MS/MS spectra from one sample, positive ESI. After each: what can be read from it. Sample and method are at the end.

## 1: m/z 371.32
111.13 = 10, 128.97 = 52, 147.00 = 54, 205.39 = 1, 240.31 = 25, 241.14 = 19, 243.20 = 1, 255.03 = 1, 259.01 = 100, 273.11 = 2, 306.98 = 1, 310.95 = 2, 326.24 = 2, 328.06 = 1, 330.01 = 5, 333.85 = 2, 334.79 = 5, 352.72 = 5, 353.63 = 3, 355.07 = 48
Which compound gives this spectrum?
Best ion formula, uncertain: C22H43O4+. The call may need more than this one scan. Retention time: 4.4 min. Collision energy 35.

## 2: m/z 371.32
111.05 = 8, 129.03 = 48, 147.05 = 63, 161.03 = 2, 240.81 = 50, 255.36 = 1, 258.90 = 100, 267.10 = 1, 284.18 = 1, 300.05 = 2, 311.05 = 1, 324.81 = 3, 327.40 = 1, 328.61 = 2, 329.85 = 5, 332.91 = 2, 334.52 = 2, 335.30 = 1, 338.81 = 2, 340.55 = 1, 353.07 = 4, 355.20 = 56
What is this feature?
Best ion formula, uncertain: C22H43O4+. The call may need more than this one scan. Retention time: 4.4 min. Collision energy 35.

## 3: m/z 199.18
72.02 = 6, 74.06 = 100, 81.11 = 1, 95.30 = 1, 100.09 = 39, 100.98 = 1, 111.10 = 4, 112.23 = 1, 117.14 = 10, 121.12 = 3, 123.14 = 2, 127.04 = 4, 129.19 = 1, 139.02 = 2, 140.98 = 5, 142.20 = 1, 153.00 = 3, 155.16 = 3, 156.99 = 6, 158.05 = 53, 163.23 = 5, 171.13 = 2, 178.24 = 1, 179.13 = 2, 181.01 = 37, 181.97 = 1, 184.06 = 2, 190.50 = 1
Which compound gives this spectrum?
Best ion formula, uncertain: C11H23N2O+. The call may need more than this one scan. Retention time: 4.4 min. Collision energy 35.

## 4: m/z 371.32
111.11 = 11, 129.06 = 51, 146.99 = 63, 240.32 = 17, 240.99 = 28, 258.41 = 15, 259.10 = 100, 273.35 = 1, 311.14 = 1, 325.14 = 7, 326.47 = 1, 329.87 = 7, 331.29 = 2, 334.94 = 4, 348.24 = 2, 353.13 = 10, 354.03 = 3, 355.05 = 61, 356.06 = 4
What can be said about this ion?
Best ion formula, uncertain: C22H43O4+. The call may need more than this one scan. Retention time: 4.5 min. Collision energy 35.

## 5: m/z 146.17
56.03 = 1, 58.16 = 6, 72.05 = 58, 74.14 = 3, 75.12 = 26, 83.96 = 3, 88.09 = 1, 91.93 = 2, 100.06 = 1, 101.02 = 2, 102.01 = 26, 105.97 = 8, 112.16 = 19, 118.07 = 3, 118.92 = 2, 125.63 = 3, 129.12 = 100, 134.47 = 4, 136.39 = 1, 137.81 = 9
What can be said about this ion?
Best ion formula, uncertain: C7H20N3+. The call may need more than this one scan. Retention time: 4.5 min. Collision energy 35.

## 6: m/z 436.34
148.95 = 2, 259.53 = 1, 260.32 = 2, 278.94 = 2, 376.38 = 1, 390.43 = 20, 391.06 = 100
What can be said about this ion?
Best ion formula, uncertain: C26H46NO4+. The call may need more than this one scan. Retention time: 4.5 min. Collision energy 35.

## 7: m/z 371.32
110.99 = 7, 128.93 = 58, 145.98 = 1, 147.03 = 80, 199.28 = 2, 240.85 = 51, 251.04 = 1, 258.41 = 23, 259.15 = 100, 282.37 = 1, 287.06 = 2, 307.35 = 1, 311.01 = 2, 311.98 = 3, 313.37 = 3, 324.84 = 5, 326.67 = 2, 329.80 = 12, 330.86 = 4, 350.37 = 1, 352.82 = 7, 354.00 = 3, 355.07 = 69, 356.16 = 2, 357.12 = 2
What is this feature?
Best ion formula, uncertain: C22H43O4+. The call may need more than this one scan. Retention time: 4.5 min. Collision energy 35.

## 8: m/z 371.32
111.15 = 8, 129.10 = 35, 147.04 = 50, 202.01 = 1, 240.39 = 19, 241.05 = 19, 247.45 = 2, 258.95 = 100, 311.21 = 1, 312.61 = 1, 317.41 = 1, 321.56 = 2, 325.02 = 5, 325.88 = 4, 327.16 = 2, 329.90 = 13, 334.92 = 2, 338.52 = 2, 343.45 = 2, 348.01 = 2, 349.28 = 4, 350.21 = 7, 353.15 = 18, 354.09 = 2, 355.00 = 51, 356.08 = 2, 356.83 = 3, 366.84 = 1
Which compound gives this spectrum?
Best ion formula, uncertain: C22H43O4+. The call may need more than this one scan. Retention time: 4.6 min. Collision energy 35.

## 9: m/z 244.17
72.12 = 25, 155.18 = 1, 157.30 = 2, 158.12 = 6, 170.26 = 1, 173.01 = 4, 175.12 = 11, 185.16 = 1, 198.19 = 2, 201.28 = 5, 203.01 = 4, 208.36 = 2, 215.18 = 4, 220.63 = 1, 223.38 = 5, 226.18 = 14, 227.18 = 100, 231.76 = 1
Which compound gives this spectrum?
Best ion formula, uncertain: C11H22N3O3+. The call may need more than this one scan. Retention time: 5.3 min. Collision energy 35.

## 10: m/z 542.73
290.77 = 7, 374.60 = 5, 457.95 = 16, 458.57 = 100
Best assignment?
Reads as inorganic or metal-containing ion. This scan alone may not settle the call. (p = 0.78). Retention time: 5.4 min. Collision energy 35.

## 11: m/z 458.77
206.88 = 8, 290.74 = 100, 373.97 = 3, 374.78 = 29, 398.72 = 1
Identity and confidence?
Reads as inorganic or metal-containing ion. This scan alone may not settle the call. (p = 0.78). Retention time: 5.4 min. Collision energy 35.

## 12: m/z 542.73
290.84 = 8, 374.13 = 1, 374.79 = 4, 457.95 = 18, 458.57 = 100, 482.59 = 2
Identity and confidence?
Reads as inorganic or metal-containing ion. This scan alone may not settle the call. (p = 0.78). Retention time: 5.4 min. Collision energy 35.

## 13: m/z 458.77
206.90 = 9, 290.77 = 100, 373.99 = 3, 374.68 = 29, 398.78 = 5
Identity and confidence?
Reads as inorganic or metal-containing ion. This scan alone may not settle the call. (p = 0.78). Retention time: 5.4 min. Collision energy 35.

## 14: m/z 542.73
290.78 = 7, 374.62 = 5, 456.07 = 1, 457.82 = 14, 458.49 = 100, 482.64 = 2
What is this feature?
Reads as inorganic or metal-containing ion. This scan alone may not settle the call. (p = 0.78). Retention time: 5.5 min. Collision energy 35.

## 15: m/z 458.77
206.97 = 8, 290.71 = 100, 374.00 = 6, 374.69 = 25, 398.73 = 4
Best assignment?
Reads as inorganic or metal-containing ion. This scan alone may not settle the call. (p = 0.78). Retention time: 5.5 min. Collision energy 35.

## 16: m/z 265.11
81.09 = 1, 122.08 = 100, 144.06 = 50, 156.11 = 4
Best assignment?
Best ion formula, uncertain: C12H17N4OS+. This scan alone may not settle the call. Retention time: 5.8 min. Collision energy 35.

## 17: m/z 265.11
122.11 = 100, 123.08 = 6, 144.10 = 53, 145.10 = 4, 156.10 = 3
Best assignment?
Best ion formula, uncertain: C12H17N4OS+. This scan alone may not settle the call. Retention time: 5.8 min. Collision energy 35.

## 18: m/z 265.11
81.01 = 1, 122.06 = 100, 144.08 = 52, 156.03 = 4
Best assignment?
Tentatively Thiamine, Cc1ncc(C[n+]2csc(CCO)c2C)c(N)n1 (C12H17N4OS, [M]+). This scan alone may not settle the call. (p = 0.60). Retention time: 5.8 min. Collision energy 35.
Possible structures for C12H17N4OS [M]+ (probability): Thiamine, Cc1ncc(C[n+]2csc(CCO)c2C)c(N)n1 0.60; Cc1nc(N)cc(C[n+]2csc(CCO)c2C)n1 0.03; something else 0.37

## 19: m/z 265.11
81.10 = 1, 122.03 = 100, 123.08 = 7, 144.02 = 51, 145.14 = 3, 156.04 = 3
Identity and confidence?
Best ion formula, uncertain: C12H17N4OS+. This scan alone may not settle the call. Retention time: 5.8 min. Collision energy 35.

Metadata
Listed for the study as a whole: Physcomitrium patens, blank sample
Instrument: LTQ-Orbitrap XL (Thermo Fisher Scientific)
Sample metadata: tissue: gametophore; organism: Physcomitrium patens; treatment: control; strain: Gransden
Data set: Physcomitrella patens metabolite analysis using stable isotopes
